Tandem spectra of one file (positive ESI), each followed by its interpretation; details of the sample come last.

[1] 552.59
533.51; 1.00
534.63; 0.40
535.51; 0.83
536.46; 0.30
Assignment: Likely inorganic or metal-containing ion. (p = 0.65). Retention time: 12.3 min.

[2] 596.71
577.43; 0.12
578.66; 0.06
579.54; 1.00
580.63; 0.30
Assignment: Likely inorganic or metal-containing ion. (p = 0.65). Retention time: 16.3 min.

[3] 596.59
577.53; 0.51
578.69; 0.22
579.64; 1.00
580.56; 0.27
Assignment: Likely inorganic or metal-containing ion. (p = 0.80). Retention time: 16.6 min.

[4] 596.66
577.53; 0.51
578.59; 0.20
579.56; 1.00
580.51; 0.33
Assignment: Likely inorganic or metal-containing ion. (p = 0.65). Retention time: 16.7 min.

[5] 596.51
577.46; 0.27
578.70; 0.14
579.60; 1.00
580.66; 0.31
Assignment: Likely inorganic or metal-containing ion. (p = 0.65). Retention time: 16.9 min.

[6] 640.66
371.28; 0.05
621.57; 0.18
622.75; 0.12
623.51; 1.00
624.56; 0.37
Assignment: Likely inorganic or metal-containing ion. (p = 0.65). Retention time: 19.7 min.

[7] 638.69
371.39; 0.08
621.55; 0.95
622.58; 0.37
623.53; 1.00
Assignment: Likely inorganic or metal-containing ion. (p = 0.65). Retention time: 19.7 min.

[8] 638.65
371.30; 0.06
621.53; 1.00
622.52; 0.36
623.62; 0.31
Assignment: Likely inorganic or metal-containing ion. (p = 0.65). Retention time: 19.8 min.

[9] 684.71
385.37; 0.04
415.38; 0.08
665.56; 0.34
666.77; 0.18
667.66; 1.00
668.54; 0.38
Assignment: Likely inorganic or metal-containing ion. (p = 0.65). Retention time: 21.1 min.

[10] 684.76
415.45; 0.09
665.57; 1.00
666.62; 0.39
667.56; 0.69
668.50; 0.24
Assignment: Likely inorganic or metal-containing ion. (p = 0.65). Retention time: 21.2 min.

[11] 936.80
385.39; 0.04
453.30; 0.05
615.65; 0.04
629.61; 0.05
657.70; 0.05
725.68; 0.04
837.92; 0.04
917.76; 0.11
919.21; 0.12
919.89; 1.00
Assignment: Tentative composition C60H106NO6+. Retention time: 21.9 min.

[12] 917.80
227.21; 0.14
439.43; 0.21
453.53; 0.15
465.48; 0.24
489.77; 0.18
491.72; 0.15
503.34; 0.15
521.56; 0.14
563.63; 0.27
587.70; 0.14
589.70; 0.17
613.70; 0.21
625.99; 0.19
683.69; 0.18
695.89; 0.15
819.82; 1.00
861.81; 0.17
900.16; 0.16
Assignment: Tentative composition C61H105O5+. Retention time: 22.3 min.

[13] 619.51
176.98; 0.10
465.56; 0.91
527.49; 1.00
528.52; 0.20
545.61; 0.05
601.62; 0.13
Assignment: Likely inorganic or metal-containing ion. (p = 0.65). Retention time: 23.2 min.

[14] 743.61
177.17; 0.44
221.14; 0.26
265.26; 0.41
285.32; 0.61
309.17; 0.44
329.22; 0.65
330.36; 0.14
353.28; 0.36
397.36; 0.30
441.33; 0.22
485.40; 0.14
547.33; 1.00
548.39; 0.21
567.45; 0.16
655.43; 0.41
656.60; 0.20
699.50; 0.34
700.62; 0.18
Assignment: Tentative composition C42H83N2O8+. (p = 0.57). Retention time: 26.3 min.

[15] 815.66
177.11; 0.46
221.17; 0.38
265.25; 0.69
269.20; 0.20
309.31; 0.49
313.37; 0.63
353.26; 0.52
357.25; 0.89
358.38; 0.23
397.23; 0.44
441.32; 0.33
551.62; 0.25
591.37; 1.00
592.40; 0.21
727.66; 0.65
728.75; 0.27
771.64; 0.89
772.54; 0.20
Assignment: Tentative composition C47H92O8P+. Retention time: 26.9 min.

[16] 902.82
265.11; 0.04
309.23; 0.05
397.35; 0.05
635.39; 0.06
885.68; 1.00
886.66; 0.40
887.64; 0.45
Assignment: Tentative composition C57H108NO6+. Retention time: 28.1 min.

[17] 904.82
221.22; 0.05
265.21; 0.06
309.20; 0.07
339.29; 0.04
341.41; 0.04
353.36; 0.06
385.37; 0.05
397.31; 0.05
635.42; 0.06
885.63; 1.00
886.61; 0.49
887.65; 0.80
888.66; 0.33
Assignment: Tentative composition C57H108NO6+. The selected precursor is its M+2 isotope peak. Retention time: 28.1 min.

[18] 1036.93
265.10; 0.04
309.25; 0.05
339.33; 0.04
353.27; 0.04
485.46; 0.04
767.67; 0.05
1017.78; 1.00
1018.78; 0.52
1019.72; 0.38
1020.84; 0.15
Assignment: Tentative composition C67H122NO6+. Retention time: 33.8 min.

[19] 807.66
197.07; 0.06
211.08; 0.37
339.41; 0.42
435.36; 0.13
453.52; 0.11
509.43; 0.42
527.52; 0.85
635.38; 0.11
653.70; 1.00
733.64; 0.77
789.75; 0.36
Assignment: Tentative composition C44H92N2O8P+. Retention time: 37.1 min.

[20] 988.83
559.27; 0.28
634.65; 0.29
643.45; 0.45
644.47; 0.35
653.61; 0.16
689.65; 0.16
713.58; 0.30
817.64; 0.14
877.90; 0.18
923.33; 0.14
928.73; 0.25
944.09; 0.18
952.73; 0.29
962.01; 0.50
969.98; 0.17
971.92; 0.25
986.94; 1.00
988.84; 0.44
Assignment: Tentative composition C64H110NO6+. Retention time: 38.3 min.

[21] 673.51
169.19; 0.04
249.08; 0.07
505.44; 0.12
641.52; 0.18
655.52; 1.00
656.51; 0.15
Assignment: Likely inorganic or metal-containing ion. (p = 0.65). Retention time: 39.7 min.

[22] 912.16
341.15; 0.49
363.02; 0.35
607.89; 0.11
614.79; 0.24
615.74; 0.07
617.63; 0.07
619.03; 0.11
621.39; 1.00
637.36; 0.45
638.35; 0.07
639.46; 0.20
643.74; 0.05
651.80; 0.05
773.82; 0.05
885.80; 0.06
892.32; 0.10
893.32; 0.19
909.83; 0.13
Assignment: Tentative composition C27H45N7O20P3S+. A better scan would help confirm this. Retention time: 42.1 min.

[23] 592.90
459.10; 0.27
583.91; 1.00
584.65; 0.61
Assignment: Likely inorganic or metal-containing ion. (p = 0.65). Retention time: 43.0 min.

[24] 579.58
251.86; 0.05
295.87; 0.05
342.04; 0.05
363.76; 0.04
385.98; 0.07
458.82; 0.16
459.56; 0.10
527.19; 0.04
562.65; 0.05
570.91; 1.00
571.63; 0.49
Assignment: Likely inorganic or metal-containing ion. (p = 0.65). Retention time: 43.7 min.

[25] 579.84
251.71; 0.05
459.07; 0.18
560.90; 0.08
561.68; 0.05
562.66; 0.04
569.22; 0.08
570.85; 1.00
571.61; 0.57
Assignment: Likely inorganic or metal-containing ion. (p = 0.65). Retention time: 44.1 min.

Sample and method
Sample origin: Halococcoides cellulosivorans
Instrument: LTQ XL
Study design: Intact polar lipids of halo(alkali)philic archaea from hypersaline lakes were profiled, one run per strain. The design is a survey of lipid composition across species, with no experimental treatment.
Material: archaeal biomass lipid extract
Setting: hypersaline lake isolate
Title: Lipidome of archaea From Hypersaline Lakes2
Accession: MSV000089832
